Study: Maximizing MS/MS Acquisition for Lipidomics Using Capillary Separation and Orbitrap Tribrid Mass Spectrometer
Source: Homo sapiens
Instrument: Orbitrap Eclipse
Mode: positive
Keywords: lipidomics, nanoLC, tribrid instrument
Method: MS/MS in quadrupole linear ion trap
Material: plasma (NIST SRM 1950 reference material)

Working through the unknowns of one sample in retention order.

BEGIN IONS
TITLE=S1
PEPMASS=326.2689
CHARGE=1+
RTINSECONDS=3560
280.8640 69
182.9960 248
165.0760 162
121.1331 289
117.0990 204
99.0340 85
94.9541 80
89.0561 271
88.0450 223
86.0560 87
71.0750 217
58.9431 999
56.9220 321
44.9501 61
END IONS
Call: Best ion formula, uncertain: C19H36NO3+. Much of the strong signal is not assigned to this ion.

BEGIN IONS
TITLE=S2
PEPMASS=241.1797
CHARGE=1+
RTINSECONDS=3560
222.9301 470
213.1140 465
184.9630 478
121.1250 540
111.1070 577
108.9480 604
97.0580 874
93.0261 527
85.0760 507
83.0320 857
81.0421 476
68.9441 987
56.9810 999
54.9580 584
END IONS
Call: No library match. No formula scored well.

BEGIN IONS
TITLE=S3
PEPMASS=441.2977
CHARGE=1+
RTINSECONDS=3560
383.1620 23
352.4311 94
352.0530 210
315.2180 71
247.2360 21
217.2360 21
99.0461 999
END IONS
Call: Best ion formula, uncertain: C26H42NaO4+. Much of the strong signal is not assigned to this ion.

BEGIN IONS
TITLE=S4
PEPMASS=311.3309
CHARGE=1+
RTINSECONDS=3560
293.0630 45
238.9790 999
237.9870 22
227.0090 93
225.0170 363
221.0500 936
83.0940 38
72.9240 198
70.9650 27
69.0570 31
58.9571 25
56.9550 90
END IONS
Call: Reads as siloxane background ion. This scan alone may not settle the call.

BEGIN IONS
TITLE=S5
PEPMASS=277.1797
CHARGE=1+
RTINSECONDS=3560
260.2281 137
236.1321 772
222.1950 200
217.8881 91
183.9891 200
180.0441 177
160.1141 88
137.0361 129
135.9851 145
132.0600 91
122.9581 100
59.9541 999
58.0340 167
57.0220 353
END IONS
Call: Best ion formula, uncertain: C17H25O3+. This scan alone may not settle the call. Much of the strong signal is not assigned to this ion.

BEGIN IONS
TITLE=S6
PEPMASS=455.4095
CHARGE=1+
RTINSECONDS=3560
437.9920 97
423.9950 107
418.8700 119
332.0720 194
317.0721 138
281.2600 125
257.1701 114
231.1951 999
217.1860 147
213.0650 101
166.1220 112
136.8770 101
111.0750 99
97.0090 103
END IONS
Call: Best ion formula, uncertain: C28H55O4+.

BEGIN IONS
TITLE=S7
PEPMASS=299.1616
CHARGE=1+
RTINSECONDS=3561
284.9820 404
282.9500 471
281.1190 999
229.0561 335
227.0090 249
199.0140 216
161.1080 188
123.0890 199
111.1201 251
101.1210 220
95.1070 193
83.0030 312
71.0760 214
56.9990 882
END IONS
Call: Best ion formula, uncertain: C17H24NaO3+. Another ion of the same compound would help confirm this.

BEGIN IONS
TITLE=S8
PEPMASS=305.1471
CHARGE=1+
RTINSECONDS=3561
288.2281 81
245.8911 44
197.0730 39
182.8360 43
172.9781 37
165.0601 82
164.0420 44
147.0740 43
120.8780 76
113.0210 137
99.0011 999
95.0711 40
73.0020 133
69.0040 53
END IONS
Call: Best ion formula, uncertain: C14H22N2NaO4+. Another ion of the same compound would help confirm this. Much of the strong signal is not assigned to this ion.

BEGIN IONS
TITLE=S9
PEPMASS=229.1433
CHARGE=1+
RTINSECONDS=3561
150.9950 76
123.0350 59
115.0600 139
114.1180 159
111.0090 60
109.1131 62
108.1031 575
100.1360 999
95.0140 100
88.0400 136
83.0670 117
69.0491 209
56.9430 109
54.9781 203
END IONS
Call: Best ion formula, uncertain: C12H21O4+. Another ion of the same compound would help confirm this. Much of the strong signal is not assigned to this ion.

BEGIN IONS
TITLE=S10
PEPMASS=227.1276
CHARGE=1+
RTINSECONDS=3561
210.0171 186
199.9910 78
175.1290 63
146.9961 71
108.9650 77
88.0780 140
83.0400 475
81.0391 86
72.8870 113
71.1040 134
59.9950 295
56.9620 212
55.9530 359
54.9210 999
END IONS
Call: Composition C12H19O4+; not identified further. This scan alone may not settle the call. Much of the strong signal is not assigned to this ion.

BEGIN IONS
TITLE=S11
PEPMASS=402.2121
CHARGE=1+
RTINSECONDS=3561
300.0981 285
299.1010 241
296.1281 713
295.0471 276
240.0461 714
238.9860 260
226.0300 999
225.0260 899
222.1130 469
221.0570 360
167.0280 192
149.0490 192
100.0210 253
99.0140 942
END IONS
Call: Reads as siloxane background ion. This scan alone may not settle the call.

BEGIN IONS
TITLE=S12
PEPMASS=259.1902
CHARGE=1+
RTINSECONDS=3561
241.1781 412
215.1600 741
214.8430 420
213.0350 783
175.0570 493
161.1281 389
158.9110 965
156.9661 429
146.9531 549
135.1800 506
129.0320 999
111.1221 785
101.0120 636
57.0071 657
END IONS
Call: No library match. No formula scored well. Precursor loses H2O to 241.1781.

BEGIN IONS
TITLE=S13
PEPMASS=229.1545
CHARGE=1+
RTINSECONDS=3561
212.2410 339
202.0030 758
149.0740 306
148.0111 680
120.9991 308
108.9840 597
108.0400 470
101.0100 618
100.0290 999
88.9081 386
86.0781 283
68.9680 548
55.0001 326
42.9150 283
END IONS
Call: Best ion formula, uncertain: C11H21N2O3+. This scan alone may not settle the call. Much of the strong signal is not assigned to this ion.

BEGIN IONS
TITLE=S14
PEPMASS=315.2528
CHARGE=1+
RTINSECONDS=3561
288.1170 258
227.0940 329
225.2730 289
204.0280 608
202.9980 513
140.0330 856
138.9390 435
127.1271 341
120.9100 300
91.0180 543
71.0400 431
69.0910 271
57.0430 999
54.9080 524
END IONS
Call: Best ion formula, uncertain: C18H35O4+. This scan alone may not settle the call. Much of the strong signal is not assigned to this ion.

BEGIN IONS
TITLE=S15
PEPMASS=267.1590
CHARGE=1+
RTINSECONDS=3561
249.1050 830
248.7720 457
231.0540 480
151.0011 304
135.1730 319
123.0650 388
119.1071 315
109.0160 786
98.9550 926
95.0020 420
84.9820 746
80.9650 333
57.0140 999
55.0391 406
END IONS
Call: Best ion formula, uncertain: C15H23O4+. Much of the strong signal is not assigned to this ion.

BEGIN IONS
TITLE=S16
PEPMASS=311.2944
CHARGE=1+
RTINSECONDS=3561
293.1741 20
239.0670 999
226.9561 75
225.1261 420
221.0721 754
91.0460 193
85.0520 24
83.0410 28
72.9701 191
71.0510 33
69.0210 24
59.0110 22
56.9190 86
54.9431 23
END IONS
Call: Best ion formula, uncertain: C20H39O2+. Much of the strong signal is not assigned to this ion.

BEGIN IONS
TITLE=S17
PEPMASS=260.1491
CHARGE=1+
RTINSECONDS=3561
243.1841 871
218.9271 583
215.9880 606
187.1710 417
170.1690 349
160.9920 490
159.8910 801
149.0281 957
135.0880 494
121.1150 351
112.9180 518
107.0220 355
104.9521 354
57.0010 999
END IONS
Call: Best ion formula, uncertain: C12H22NO5+. Much of the strong signal is not assigned to this ion.

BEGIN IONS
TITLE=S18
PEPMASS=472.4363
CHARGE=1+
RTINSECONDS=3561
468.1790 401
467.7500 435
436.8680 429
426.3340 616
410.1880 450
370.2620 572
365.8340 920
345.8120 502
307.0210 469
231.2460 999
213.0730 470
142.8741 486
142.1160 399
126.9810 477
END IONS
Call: Best ion formula, uncertain: C28H58NO4+. Another ion of the same compound would help confirm this. Much of the strong signal is not assigned to this ion.

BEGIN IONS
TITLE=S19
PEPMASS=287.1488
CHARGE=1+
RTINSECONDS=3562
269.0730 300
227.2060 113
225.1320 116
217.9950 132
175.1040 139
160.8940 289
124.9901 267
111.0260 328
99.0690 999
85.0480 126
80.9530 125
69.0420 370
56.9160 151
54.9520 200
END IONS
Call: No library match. No formula scored well.

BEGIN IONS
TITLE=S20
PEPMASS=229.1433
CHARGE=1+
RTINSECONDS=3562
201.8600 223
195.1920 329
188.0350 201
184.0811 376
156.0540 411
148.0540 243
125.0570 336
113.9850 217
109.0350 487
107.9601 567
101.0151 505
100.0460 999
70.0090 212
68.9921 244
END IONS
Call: Best ion formula, uncertain: C12H21O4+. Another ion of the same compound would help confirm this. Much of the strong signal is not assigned to this ion.

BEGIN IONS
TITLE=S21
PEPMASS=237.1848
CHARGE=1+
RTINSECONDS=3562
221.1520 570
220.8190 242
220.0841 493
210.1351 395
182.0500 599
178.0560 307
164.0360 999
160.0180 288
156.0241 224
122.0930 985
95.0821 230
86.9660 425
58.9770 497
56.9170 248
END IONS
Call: Best ion formula, uncertain: C15H25O2+. Much of the strong signal is not assigned to this ion.

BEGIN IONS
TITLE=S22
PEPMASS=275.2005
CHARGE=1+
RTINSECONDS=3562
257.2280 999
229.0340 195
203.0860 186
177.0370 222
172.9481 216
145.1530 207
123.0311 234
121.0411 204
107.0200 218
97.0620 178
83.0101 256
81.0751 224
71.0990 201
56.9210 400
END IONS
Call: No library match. No formula scored well.

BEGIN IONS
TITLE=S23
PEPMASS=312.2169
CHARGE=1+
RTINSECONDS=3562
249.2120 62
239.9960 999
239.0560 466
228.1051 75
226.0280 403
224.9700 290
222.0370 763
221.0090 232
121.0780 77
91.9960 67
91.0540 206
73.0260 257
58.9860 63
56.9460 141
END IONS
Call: Best ion formula, uncertain: C17H30NO4+. Much of the strong signal is not assigned to this ion.

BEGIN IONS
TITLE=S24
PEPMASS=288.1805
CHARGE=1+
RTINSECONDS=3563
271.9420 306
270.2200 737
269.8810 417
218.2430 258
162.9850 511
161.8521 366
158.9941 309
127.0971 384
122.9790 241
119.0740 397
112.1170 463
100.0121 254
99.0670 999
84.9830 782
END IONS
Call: Best ion formula, uncertain: C14H26NO5+. Much of the strong signal is not assigned to this ion.

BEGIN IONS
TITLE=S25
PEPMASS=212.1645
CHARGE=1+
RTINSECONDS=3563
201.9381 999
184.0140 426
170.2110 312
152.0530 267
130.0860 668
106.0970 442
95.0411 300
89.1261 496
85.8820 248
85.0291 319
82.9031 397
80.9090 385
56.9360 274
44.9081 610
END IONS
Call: C12H22NO2+; most likely C12H21NO2 as [M+H]+. No structure assigned.

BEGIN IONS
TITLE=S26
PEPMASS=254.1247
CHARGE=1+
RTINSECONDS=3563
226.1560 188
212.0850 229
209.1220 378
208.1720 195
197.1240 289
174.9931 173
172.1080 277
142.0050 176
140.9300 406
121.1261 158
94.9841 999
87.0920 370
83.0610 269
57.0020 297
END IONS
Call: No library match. No formula scored well.

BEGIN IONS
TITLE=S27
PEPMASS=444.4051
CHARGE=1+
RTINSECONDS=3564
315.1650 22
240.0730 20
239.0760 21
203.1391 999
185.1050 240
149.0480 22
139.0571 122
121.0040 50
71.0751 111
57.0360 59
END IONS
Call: Best ion formula, uncertain: C26H54NO4+. This scan alone may not settle the call. Much of the strong signal is not assigned to this ion.

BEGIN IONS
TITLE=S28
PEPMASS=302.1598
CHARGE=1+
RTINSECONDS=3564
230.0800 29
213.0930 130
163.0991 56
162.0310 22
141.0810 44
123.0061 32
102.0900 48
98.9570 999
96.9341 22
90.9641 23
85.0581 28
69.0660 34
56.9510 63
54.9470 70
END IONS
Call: Composition C14H24NO6+; not identified further. This scan alone may not settle the call. Much of the strong signal is not assigned to this ion.

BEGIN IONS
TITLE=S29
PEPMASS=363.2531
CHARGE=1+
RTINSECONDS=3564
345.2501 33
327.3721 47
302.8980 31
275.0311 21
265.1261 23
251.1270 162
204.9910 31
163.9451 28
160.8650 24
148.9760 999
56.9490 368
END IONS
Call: Composition C22H35O4+; not identified further. This scan alone may not settle the call. Much of the strong signal is not assigned to this ion.
